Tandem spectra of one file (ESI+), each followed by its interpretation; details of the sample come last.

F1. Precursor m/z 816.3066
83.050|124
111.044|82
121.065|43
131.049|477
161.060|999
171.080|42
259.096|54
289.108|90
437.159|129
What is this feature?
Low-mass fragments fit 111.044 C6H7O2+, 83.050 C5H7O+. Elutes at 7.1 min.

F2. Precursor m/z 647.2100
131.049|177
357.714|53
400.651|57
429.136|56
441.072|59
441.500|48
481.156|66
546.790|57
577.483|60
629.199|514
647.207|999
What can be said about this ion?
Mass differences fit H2O to 629.199. Ranked ion formulas (unconfirmed): C30H35N2O14+ 0.20. Elutes at 7.2 min.

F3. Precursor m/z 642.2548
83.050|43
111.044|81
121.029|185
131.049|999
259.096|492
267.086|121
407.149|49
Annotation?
Low-mass fragments fit 111.044 C6H7O2+. Ranked ion formulas (unconfirmed): C33H40NO12+ 0.47. Elutes at 7.2 min.

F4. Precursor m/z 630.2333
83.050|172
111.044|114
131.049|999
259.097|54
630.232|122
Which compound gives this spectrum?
Low-mass fragments fit 111.044 C6H7O2+, 83.050 C5H7O+. Ranked ion formulas (unconfirmed): C35H36NO10+ 0.47. Elutes at 7.2 min.

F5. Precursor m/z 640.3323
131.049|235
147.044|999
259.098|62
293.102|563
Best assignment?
Main product ions: 293.102 C15H17O6+, 259.098 C15H15O4+, 147.044 C9H7O2+. Best ion formula, uncertain: C32H50NO12+. Confidence 0.52. Elutes at 7.3 min.

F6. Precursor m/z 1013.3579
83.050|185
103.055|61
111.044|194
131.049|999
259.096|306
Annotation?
Low-mass fragments fit 111.044 C6H7O2+, 103.055 C8H7+, 83.050 C5H7O+. Elutes at 7.3 min.

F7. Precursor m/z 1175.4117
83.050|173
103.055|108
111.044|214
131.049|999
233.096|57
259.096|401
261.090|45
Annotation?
Low-mass fragments fit 111.044 C6H7O2+, 103.055 C8H7+, 83.050 C5H7O+. Elutes at 7.3 min.

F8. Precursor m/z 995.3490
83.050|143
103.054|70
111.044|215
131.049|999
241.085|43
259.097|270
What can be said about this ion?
Low-mass fragments fit 111.044 C6H7O2+, 103.054 C8H7+, 83.050 C5H7O+. Elutes at 7.3 min.

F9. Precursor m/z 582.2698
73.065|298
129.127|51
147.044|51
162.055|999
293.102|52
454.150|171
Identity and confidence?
Ranked ion formulas (unconfirmed): C32H40NO9+ 0.61. If C32H40NO9+: assigned ions: 454.150 C24H24NO8+, 293.102 C15H17O6+, 162.055 C9H8NO2+, 147.044 C9H7O2+, 129.127 C8H17O+, 73.065 C4H9O+. Elutes at 7.3 min.

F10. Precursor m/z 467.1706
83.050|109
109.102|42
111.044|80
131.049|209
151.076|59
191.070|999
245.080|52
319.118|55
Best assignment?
Fragment formulas: 191.070 C11H11O3+, 111.044 C6H7O2+, 83.050 C5H7O+. C26H27O8+; most likely C26H26O8 as [M+H]+. No structure assigned. Confidence 0.80. Elutes at 7.4 min.
Structure candidates for C26H26O8 [M+H]+, most likely first: COc1ccc(C=CC(=O)OC2COC3C(OC(=O)C=Cc4ccccc4)COC23)cc1OC (in silico) (0.14) | something else (0.86)

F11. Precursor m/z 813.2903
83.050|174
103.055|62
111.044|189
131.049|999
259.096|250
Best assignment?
Low-mass fragments fit 111.044 C6H7O2+, 103.055 C8H7+, 83.050 C5H7O+. Elutes at 7.4 min.

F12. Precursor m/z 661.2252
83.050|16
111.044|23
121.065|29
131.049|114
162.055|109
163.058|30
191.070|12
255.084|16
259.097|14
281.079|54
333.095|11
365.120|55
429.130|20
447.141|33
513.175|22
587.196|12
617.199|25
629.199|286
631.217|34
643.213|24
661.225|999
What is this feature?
Mass differences fit CH2O to 631.217, CH4O to 629.199. Low-mass fragments fit 83.050 C5H7O+. Ranked ion formulas (unconfirmed): C31H37N2O14+ 0.48. Elutes at 7.5 min.

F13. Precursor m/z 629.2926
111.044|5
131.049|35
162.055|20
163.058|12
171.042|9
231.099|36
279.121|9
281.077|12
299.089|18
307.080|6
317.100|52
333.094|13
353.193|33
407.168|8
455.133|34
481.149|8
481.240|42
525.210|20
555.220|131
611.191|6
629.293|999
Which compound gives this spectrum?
Fragments: 555.220 C28H36NaO10+, 481.240 C23H38NaO9+, 455.133 C22H24NaO9+, 353.193 C17H30NaO6+, 317.100 C15H18NaO6+, 231.099 C12H16NaO3+. Best ion formula, uncertain: C32H46NaO11+. Confidence 0.70. Elutes at 7.5 min.

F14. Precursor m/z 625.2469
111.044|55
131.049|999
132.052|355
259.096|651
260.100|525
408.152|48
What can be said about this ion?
Low-mass fragments fit 111.044 C6H7O2+. Elutes at 7.5 min.

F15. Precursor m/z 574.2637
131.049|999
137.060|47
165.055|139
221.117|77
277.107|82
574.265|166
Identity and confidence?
Ranked ion formulas (unconfirmed): C30H40NO10+ 0.61; C23H45NO13P+ 0.17. If C30H40NO10+: main product ions: 277.107 C15H17O5+, 221.117 C13H17O3+, 165.055 C9H9O3+. Elutes at 7.6 min.

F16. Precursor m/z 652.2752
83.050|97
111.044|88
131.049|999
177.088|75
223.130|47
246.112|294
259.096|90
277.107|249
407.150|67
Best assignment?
Low-mass fragments fit 111.044 C6H7O2+, 83.050 C5H7O+. Elutes at 7.6 min.

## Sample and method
Organism: Veronicastrum virginicum
Instrument: Orbitrap Fusion
Study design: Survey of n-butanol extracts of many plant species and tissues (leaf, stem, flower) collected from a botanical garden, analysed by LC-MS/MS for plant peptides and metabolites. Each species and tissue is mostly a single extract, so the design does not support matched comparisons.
Material: flower
Setting: botanical garden, adult live plants
Project: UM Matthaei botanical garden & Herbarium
Keywords: Plant peptides
MassIVE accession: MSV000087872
